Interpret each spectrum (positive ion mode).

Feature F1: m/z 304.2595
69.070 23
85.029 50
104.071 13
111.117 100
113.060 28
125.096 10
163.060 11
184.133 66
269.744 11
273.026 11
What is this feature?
Ion formula C18H35NNaO+; adduct and structure open. This ion alone may not settle the call. Much of the strong signal is not assigned to this ion. tR 127 s. Collision energy 35.

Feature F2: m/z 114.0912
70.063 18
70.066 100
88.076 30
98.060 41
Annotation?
Main product ions: 98.060 C5H8NO+, 70.066 C4H8N+. C6H12NO+; most likely C6H11NO as [M+H]+. No structure assigned. tR 201 s. Collision energy 35.
Chance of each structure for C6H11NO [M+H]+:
  2,4,5-trimethyl-2,5-dihydro-1,3-oxazole, CC1=NC(C)OC1C (0.26)
  not listed (0.74)

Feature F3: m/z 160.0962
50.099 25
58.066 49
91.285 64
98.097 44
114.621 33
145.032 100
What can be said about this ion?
Peaks explained: 98.097 C6H12N+, 58.066 C3H8N+. Ion formula probably C7H14NO3+. Much of the strong signal is not assigned to this ion. tR 162 s. Collision energy 35.

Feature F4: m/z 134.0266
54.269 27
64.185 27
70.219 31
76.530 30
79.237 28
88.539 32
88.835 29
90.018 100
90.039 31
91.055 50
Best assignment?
Ion formula probably C4H8NO2S+. A better scan would help confirm this. Much of the strong signal is not assigned to this ion. tR 192 s. Collision energy 35.

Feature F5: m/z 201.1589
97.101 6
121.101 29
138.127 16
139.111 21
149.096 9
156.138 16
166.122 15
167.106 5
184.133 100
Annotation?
Neutral losses: NH3 to 184.133, H2O + NH3 to 166.122, CH3NO to 156.138. Peaks explained: 184.133 C10H18NO2+, 121.101 C9H13+. [M+H]+ of C10H20N2O2; best candidate, uncertain: decanediamide, NC(=O)CCCCCCCCC(N)=O. Likely class: Fatty Acyls. tR 121 s. Collision energy 35.
Chance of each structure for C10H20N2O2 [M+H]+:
  decanediamide, NC(=O)CCCCCCCCC(N)=O (0.63)
  2-methylnonanediamide, CC(CCCCCCC(N)=O)C(N)=O (0.03)
  not listed (0.34)

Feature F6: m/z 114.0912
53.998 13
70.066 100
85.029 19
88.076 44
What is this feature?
Fragments: 88.076 C4H10NO+, 70.066 C4H8N+. C6H12NO+; most likely C6H11NO as [M+H]+. No structure assigned. tR 156 s. Collision energy 35.
Chance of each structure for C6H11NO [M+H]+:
  2,4,5-trimethyl-2,5-dihydro-1,3-oxazole, CC1=NC(C)OC1C (0.31)
  not listed (0.69)

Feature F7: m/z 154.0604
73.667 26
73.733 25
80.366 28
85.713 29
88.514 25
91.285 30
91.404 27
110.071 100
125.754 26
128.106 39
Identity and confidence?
Neutral losses: CO2 to 110.071. C6H8N3O2+; most likely C6H7N3O2 as [M+H]+. No structure assigned. Much of the strong signal is not assigned to this ion. The spectrum may be mixed. tR 202 s. Collision energy 35.

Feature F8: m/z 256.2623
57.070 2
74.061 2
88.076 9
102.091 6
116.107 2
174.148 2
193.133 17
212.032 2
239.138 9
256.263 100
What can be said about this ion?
Fragment formulas: 116.107 C6H14NO+, 102.091 C5H12NO+, 88.076 C4H10NO+, 74.061 C3H8NO+, 57.070 C4H9+. [M+H]+ of C16H33NO; probably Palmitamide, CCCCCCCCCCCCCCCC(N)=O or a near isomer. tR 166 s. Collision energy 35.

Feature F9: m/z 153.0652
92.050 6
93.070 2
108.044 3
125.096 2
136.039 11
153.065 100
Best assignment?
Neutral losses: NH3 to 136.039, CH3NO to 108.044. Main product ions: 136.039 C7H6NO2+, 108.044 C6H6NO+, 92.050 C6H6N+. [M+H]+ of C7H8N2O2; best candidate, uncertain: N1-Methyl-4-pyridone-3-carboxamide, Cn1ccc(=O)c(C(N)=O)c1. tR 150 s. Collision energy 35.
Chance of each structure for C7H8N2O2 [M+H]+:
  N1-Methyl-4-pyridone-3-carboxamide, Cn1ccc(=O)c(C(N)=O)c1 (0.68)
  not listed (0.32)

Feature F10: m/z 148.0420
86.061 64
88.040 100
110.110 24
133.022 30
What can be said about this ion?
Ion formula probably C5H10NO2S+. tR 140 s. Collision energy 35.

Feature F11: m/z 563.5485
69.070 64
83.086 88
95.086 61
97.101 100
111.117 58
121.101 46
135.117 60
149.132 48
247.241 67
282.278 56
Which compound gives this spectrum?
Ion formula C36H71N2O2+; adduct and structure open. A better scan would help confirm this. tR 137 s. Collision energy 35.

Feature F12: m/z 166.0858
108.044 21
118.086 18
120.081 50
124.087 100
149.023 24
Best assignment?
Neutral losses: CH2O2 to 120.081. By mass alone: 120.081 C8H10N+. No confident formula. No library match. The spectrum may be mixed. tR 198 s. Collision energy 35.

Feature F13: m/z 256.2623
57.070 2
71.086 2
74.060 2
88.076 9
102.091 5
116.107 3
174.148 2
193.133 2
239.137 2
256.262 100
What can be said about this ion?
[M+H]+ of C16H33NO; probably Palmitamide, CCCCCCCCCCCCCCCC(N)=O or a near isomer. tR 143 s. Collision energy 35.
Chance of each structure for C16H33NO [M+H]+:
  Palmitamide, CCCCCCCCCCCCCCCC(N)=O (0.85)
  not listed (0.15)

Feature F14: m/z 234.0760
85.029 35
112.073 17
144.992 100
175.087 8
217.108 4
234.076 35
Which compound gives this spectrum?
Fragment formulas: 144.992 C3H6NaO3S+, 112.073 C4H11NNaO+, 85.029 C4H5O2+. [M+Na]+ of C7H17NO4S; best candidate, uncertain: C[N+](C)(CCO)CCCS(=O)(=O)[O-]. Likely class: Organic sulfonic acids and derivatives. tR 192 s. Collision energy 35.
Chance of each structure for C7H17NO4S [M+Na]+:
  C[N+](C)(CCO)CCCS(=O)(=O)[O-] (0.57)
  not listed (0.43)

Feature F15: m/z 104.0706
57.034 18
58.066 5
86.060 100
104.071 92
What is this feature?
Neutral losses: H2O to 86.060. [M+H]+ of C4H9NO2; a weak lead is 3-aminoisobutanoic acid, CC(CN)C(=O)O or something close to it. tR 156 s. Collision energy 35.
Chance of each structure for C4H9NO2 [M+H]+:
  3-aminoisobutanoic acid, CC(CN)C(=O)O (0.40)
  not listed (0.60)

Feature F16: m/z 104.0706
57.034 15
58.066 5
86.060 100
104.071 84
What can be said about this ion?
Neutral losses: H2O to 86.060. [M+H]+ of C4H9NO2; a weak lead is 3-aminoisobutanoic acid, CC(CN)C(=O)O or something close to it. tR 179 s. Collision energy 35.
Chance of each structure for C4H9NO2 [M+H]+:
  3-aminoisobutanoic acid, CC(CN)C(=O)O (0.40)
  not listed (0.60)

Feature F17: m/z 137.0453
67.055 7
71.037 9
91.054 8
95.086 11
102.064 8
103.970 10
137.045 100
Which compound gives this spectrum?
Ion formula C5H5N4O+; adduct and structure open. A better scan would help confirm this. tR 188 s. Collision energy 35.

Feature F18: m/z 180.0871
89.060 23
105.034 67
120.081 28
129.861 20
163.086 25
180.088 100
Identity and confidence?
Ion formula probably C7H10N5O+. The spectrum may be mixed. tR 185 s. Collision energy 35.

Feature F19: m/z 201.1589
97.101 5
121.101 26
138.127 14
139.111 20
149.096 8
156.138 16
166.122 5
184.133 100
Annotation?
Neutral losses: NH3 to 184.133, CH3NO to 156.138. Main product ions: 184.133 C10H18NO2+, 156.138 C9H18NO+, 139.111 C9H15O+, 138.127 C9H16N+, 121.101 C9H13+, 97.101 C7H13+. [M+H]+ of C10H20N2O2; best candidate, uncertain: decanediamide, NC(=O)CCCCCCCCC(N)=O. Likely class: Fatty Acyls. tR 143 s. Collision energy 35.
Chance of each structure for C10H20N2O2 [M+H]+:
  decanediamide, NC(=O)CCCCCCCCC(N)=O (0.63)
  2-methylnonanediamide, CC(CCCCCCC(N)=O)C(N)=O (0.03)
  not listed (0.34)

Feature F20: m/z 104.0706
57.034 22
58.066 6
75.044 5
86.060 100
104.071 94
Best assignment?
Neutral losses: H2O to 86.060. Main product ions: 86.060 C4H8NO+, 75.044 C3H7O2+, 58.066 C3H8N+, 57.034 C3H5O+. [M+H]+ of C4H9NO2; a weak lead is 3-aminoisobutanoic acid, CC(CN)C(=O)O or something close to it. tR 134 s. Collision energy 35.
Chance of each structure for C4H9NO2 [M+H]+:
  3-aminoisobutanoic acid, CC(CN)C(=O)O (0.40)
  not listed (0.60)

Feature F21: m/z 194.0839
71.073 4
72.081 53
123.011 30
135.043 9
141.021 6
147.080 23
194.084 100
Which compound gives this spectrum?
Main product ions: 123.011 C3H7O3S+, 72.081 C4H10N+. Ion formula probably C7H16NO3S+. tR 198 s. Collision energy 35.

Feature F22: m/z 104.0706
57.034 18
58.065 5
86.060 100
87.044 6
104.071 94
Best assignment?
Neutral losses: H2O to 86.060. Main product ions: 87.044 C4H7O2+, 86.060 C4H8NO+, 57.034 C3H5O+. [M+H]+ of C4H9NO2; a weak lead is 3-aminoisobutanoic acid, CC(CN)C(=O)O or something close to it. tR 205 s. Collision energy 35.
Chance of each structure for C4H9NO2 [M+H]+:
  3-aminoisobutanoic acid, CC(CN)C(=O)O (0.40)
  not listed (0.60)

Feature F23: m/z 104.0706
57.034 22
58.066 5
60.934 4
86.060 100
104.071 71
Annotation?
Neutral losses: H2O to 86.060. Assigned ions: 86.060 C4H8NO+, 58.066 C3H8N+, 57.034 C3H5O+. [M+H]+ of C4H9NO2; a weak lead is 3-aminoisobutanoic acid, CC(CN)C(=O)O or something close to it. tR 109 s. Collision energy 35.
Chance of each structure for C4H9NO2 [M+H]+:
  3-aminoisobutanoic acid, CC(CN)C(=O)O (0.40)
  not listed (0.60)

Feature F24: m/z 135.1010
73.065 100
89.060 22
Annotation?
Neutral losses: C2H6O to 89.060. Assigned ions: 89.060 C4H9O2+, 73.065 C4H9O+. Likely 2-(2-Ethoxyethoxy)ethanol, CCOCCOCCO (C6H14O3, [M+H]+). Likely class: Organooxygen compounds. tR 115 s. Collision energy 35.
Chance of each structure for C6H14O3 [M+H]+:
  2-(2-Ethoxyethoxy)ethanol, CCOCCOCCO (0.80)
  not listed (0.20)

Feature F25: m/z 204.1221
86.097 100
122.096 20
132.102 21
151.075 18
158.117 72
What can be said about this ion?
Neutral losses: CH2O2 to 158.117. Fragment formulas: 158.117 C8H16NO2+, 132.102 C6H14NO2+, 122.096 C8H12N+, 86.097 C5H12N+. Ion formula probably C9H18NO4+. Likely class: Carboxylic acids and derivatives. tR 124 s. Collision energy 35.

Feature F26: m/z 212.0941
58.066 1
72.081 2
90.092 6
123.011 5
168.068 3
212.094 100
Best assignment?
Fragment formulas: 168.068 C5H14NO3S+, 123.011 C3H7O3S+, 90.092 C4H12NO+, 72.081 C4H10N+. Ion formula C7H18NO4S+; adduct and structure open. tR 185 s. Collision energy 35.
Chance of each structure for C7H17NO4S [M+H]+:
  C[N+](C)(CCO)CCCS(=O)(=O)[O-] (0.30)
  not listed (0.70)

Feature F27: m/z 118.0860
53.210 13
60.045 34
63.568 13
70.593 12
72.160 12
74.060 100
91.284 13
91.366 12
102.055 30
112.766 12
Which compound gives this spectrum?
Assigned ions: 102.055 C4H8NO2+, 74.060 C3H8NO+, 60.045 C2H6NO+. Ion formula C5H12NO2+; adduct and structure open. tR 159 s. Collision energy 35.

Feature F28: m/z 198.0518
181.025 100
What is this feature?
Neutral losses: NH3 to 181.025. Ion formula probably C5H13NO5P+. tR 150 s. Collision energy 35.

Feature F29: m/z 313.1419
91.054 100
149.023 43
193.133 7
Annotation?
Main product ions: 149.023 C8H5O3+, 91.054 C7H7+. [M+H]+ of C19H20O4; probably Benzyl butyl phthalate, CCCCOC(=O)c1ccccc1C(=O)OCc1ccccc1 or a near isomer. Likely class: Benzene and substituted derivatives. tR 175 s. Collision energy 35.
Chance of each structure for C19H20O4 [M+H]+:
  Benzyl butyl phthalate, CCCCOC(=O)c1ccccc1C(=O)OCc1ccccc1 (0.86)
  not listed (0.14)

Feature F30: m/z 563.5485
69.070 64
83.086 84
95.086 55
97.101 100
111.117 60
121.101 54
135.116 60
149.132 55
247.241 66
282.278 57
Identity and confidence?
Ion formula C36H71N2O2+; adduct and structure open. A better scan would help confirm this. tR 112 s. Collision energy 35.

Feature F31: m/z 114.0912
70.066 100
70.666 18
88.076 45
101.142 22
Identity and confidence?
Peaks explained: 88.076 C4H10NO+, 70.066 C4H8N+. C6H12NO+; most likely C6H11NO as [M+H]+. No structure assigned. tR 134 s. Collision energy 35.
Chance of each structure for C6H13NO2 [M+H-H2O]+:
  4-(2-Hydroxyethyl)morpholine, OCCN1CCOCC1 (0.16)
  not listed (0.84)

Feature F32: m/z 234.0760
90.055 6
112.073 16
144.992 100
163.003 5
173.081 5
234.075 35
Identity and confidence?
Main product ions: 163.003 C3H8NaO4S+, 144.992 C3H6NaO3S+, 112.073 C4H11NNaO+, 90.055 C3H8NO2+. [M+Na]+ of C7H17NO4S; best candidate, uncertain: C[N+](C)(CCO)CCCS(=O)(=O)[O-]. Likely class: Organic sulfonic acids and derivatives. tR 147 s. Collision energy 35.
Chance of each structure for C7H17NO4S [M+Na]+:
  C[N+](C)(CCO)CCCS(=O)(=O)[O-] (0.57)
  not listed (0.43)

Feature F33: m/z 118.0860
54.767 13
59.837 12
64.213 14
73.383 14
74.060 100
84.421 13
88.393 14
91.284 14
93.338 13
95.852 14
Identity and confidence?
Ion formula C5H12NO2+; adduct and structure open. Much of the strong signal is not assigned to this ion. tR 137 s. Collision energy 35.

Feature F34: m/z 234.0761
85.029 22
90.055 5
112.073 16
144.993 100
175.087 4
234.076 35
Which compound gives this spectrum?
Assigned ions: 144.993 C3H6NaO3S+, 112.073 C4H11NNaO+, 90.055 C3H8NO2+, 85.029 C4H5O2+. [M+Na]+ of C7H17NO4S; best candidate, uncertain: C[N+](C)(CCO)CCCS(=O)(=O)[O-]. Likely class: Organic sulfonic acids and derivatives. tR 169 s. Collision energy 35.
Chance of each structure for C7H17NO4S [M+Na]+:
  C[N+](C)(CCO)CCCS(=O)(=O)[O-] (0.57)
  not listed (0.43)

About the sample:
Sample origin: Mus musculus
Mass spectrometer: Thermo Q Exactive Orbitrap
Sample metadata: genotype: wild type dam; treatment: 13C-glucose infusion of dam for 3 hours; health: normal pregnancy (euglycemic); time: embryonic day 18; material: fetal brain; chromatography: HILIC; SeQuant ZIC-HILIC (150 x 2.1mm,5um)
Title: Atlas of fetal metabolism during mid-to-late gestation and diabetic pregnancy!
